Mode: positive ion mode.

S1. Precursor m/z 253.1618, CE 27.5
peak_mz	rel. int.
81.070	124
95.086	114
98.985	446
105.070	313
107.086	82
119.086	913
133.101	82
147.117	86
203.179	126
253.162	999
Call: Ion formula probably C15H25OS+. (p = 0.58).
Annotated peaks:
  m/z 81.070 C6H9+
  m/z 95.086 C7H11+
  m/z 105.070 C8H9+
  m/z 107.086 C8H11+
  m/z 119.086 C9H11+
  m/z 133.101 C10H13+
  m/z 147.117 C11H15+
  m/z 203.179 C15H23+ loss of H2OS
  m/z 253.162 precursor

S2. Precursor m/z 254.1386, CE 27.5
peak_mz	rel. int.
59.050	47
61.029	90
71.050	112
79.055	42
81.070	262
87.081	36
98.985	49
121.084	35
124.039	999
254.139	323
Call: C13H20NO4+; most likely C13H19NO4 as [M+H]+. No structure assigned. (p = 0.73).
Annotated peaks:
  m/z 59.050 C3H7O+
  m/z 61.029 C2H5O2+
  m/z 71.050 C4H7O+
  m/z 79.055 C6H7+
  m/z 81.070 C6H9+
  m/z 124.039 C6H6NO2+
  m/z 254.139 precursor

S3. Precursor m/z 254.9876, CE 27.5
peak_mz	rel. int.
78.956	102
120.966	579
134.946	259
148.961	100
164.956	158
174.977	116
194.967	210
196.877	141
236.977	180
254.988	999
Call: Losses from the precursor: H2O to 236.977, C2H4O2 to 194.967, C6H8O6 to 78.956.

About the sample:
Study organism: Scutellaria barbata
Acquired on: Q Exactive
Project: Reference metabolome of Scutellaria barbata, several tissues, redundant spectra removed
